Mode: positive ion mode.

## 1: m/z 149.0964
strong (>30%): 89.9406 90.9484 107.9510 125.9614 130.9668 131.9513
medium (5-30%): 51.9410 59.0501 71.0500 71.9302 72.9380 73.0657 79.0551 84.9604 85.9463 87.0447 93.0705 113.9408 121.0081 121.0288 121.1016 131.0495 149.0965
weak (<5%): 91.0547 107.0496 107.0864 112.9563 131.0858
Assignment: Ion formula probably C10H13O+. Another ion of the same compound would help confirm this. Much of the strong signal is not assigned to this ion. Observed at 4.3 min.

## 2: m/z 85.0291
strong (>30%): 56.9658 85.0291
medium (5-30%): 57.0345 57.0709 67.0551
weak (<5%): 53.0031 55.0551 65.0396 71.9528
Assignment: C4H5O2+; most likely C4H4O2 as [M+H]+. No structure assigned. Observed at 4.4 min.

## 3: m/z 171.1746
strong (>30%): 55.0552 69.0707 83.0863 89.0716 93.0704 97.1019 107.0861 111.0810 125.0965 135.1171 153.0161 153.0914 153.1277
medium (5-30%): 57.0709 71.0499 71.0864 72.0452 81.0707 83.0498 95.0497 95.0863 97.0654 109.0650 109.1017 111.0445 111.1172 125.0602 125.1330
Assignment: C11H23O+; most likely C11H22O as [M+H]+. No structure assigned. Observed at 4.4 min.

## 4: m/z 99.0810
strong (>30%): 71.0500 [C4H7O+] 81.0706 [C6H9+] 99.0811 [C6H11O+ (precursor)]
medium (5-30%): 53.0396 [C4H5+] 55.0552 [C4H7+] 56.9658 57.0345 [C3H5O+] 78.9979 79.0186 79.0550 87.0047 97.0082
weak (<5%): 57.0708 58.0660 60.9874 70.0134 77.9996 81.0343 88.0050 88.0238
Assignment: C6H11O+; most likely C6H10O as [M+H]+. No structure assigned. Observed at 4.5 min.
Chance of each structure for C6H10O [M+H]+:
  Cyclohexanone, O=C1CCCCC1 (0.12)
  3-methylcyclopentanone, CC1CCC(=O)C1 (0.08)
  4-hexen-3-one, CC=CC(=O)CC (0.07)
  something else (0.73)

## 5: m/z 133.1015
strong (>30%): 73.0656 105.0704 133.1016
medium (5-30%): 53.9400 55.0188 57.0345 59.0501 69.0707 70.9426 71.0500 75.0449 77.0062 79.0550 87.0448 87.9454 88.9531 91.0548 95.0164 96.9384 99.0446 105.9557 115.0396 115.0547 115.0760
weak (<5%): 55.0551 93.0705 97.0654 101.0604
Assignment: The ion is C10H13+. Observed at 4.6 min.

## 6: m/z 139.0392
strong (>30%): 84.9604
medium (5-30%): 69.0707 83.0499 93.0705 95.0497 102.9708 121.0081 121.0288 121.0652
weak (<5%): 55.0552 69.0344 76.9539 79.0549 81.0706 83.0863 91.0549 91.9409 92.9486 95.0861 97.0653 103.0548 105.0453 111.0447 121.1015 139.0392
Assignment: C7H7O3+; most likely C7H6O3 as [M+H]+. No structure assigned. Much of the strong signal is not assigned to this ion. Observed at 4.6 min.

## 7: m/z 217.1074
strong (>30%): 111.0445 [C6H7O2+] 155.0705 [C8H11O3+] 173.0812 [C8H13O4+] 217.1075 [C10H17O5+ (precursor)]
medium (5-30%): 69.0708 [C5H9+] 83.0499 [C5H7O+] 89.0604 [C4H9O2+] 101.0603 [C5H9O2+] 111.1173 [C8H15+] 129.0550 [C6H9O3+] 199.0970 [C10H15O4+]
weak (<5%): 55.0551 [C4H7+] 83.0862 85.0655 127.0757
Assignment: [M+H]+ of C10H16O5; best candidate, uncertain: Lactone G (AA-DEG), O=C1CCCCC(=O)OCCOCCO1. Observed at 4.6 min.
Chance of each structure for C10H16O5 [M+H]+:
  Lactone G (AA-DEG), O=C1CCCCC(=O)OCCOCCO1 (0.62)
  something else (0.38)

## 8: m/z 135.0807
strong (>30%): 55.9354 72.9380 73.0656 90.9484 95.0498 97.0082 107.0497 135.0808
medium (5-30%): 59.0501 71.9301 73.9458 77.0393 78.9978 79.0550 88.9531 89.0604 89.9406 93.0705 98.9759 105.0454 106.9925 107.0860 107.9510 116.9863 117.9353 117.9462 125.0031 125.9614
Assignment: The ion is C9H11O+. This scan alone may not settle the call. Much of the strong signal is not assigned to this ion. Observed at 4.6 min.

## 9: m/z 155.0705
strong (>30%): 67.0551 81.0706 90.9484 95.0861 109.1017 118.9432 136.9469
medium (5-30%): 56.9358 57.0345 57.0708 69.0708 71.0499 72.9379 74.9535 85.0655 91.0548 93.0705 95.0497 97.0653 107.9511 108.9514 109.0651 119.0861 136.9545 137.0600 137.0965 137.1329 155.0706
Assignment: The ion is C8H11O3+. May be an in-source fragment. Observed at 4.6 min.

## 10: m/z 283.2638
strong (>30%): 57.0709 [C4H9+] 69.0708 [C5H9+] 83.0864 [C6H11+] 97.1021 [C7H13+] 264.9054 265.8987
medium (5-30%): 55.0551 [C4H7+] 71.0864 [C5H11+] 79.0752 81.0708 [C6H9+] 85.1019 [C6H13+] 89.0604 95.0861 [C7H11+] 109.1019 [C8H13+] 111.1174 [C8H15+] 121.1021 [C9H13+] 135.1174 [C10H15+] 174.0351 179.9910 203.9393 210.9731 274.0925
Assignment: The ion is C18H35O2+. Observed at 4.6 min.

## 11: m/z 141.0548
strong (>30%): 67.0551 [C5H7+] 81.0707 95.0862
medium (5-30%): 55.0552 [C4H7+] 57.0345 [C3H5O+] 57.0708 [C4H9+] 69.0708 [C5H9+] 71.0500 [C4H7O+] 71.0864 72.0453 79.0550 [C6H7+] 83.0498 [C5H7O+] 83.0862 85.0293 [C4H5O2+] 85.0654 [C5H9O+] 93.0705 93.9363 95.0498 [C6H7O+] 97.0655 [C6H9O+] 99.0448 [C5H7O2+] 99.0555 99.0812 113.0602 [C6H9O2+] 113.9642 123.0447 [C7H7O2+] 123.0809 123.1173 141.0551 [C7H9O3+ (precursor)]
Assignment: The ion is C7H9O3+. Observed at 4.7 min.

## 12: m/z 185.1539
strong (>30%): 55.0552 [C4H7+] 57.0708 [C4H9+] 69.0707 [C5H9+] 83.0863 [C6H11+] 93.0706 [C7H9+] 97.1018 [C7H13+] 107.0860 [C8H11+] 117.9802 121.1015 [C9H13+] 139.0754 139.1120 [C9H15O+] 149.0964 149.1328 [C11H17+] 166.9450 167.1070
medium (5-30%): 71.0864 [C5H11+] 81.0706 [C6H9+] 85.0654 [C5H9O+] 97.0654 [C6H9O+] 109.0653 111.0809 [C7H11O+] 111.1173 [C8H15+] 114.9569 125.0600 125.0965 [C8H13O+] 161.9696 167.1433 [C11H19O+] 185.1536 [C11H21O2+ (precursor)]
Assignment: Tentatively delta-Undecalactone, CCCCCCC1CCCC(=O)O1 or a related isomer (C11H20O2, [M+H]+). Observed at 4.7 min.
Chance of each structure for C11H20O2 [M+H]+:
  delta-Undecalactone, CCCCCCC1CCCC(=O)O1 (0.16)
  CCCCCCC1(C)CCC(=O)O1 (0.04)
  something else (0.80)

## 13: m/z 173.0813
strong (>30%): 67.0551 [C5H7+] 81.0706 [C6H9+] 95.0862 [C7H11+] 109.1017 111.0447 [C6H7O2+] 113.0601 [C6H9O2+] 149.9615 155.0706 [C8H11O3+] 173.0811 [C8H13O4+ (precursor)]
medium (5-30%): 55.0551 [C4H7+] 57.0709 [C4H9+] 69.0706 [C5H9+] 71.0499 [C4H7O+] 71.0864 [C5H11+] 83.0862 [C6H11+] 85.0655 [C5H9O+] 89.0603 [C4H9O2+] 90.9484 93.0705 [C7H9+] 95.0496 [C6H7O+] 103.0760 [C5H11O2+] 109.0650 [C7H9O+] 127.0757 [C7H11O2+] 131.9512 136.9315 137.0964 154.9420 155.1068
Assignment: The ion is C8H13O4+. Observed at 4.7 min.

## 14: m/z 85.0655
strong (>30%): 56.9658 57.0345 [C3H5O+] 57.0709 [C4H9+] 67.0551 [C5H7+] 85.0655 [C5H9O+ (precursor)]
medium (5-30%): 53.0031 55.0551 [C4H7+] 65.0393 71.9527
Assignment: C5H9O+; most likely C5H8O as [M+H]+. No structure assigned. Observed at 4.7 min.
Chance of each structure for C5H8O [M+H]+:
  Ethyl vinyl ketone, C=CC(=O)CC (0.19)
  4-pentenal, C=CCCC=O (0.04)
  pent-3-en-2-one, CC=CC(C)=O (0.04)
  something else (0.73)

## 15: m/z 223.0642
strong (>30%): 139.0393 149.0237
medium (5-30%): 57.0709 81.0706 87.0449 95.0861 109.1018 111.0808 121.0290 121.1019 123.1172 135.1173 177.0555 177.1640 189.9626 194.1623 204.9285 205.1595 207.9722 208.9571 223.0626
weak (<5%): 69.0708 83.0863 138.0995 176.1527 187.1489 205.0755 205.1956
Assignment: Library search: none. Formula: undetermined. By mass alone: 95.0861 C7H11+, 87.0449 C4H7O2+, 81.0706 C6H9+, 57.0709 C4H9+. Observed at 4.7 min.

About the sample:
Source given for the study: C57BL/6
Acquired on: Q-Exactive
Study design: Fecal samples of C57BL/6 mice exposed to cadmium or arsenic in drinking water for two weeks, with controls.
Method: nanoLC Q-Exactive positive DDA
Study: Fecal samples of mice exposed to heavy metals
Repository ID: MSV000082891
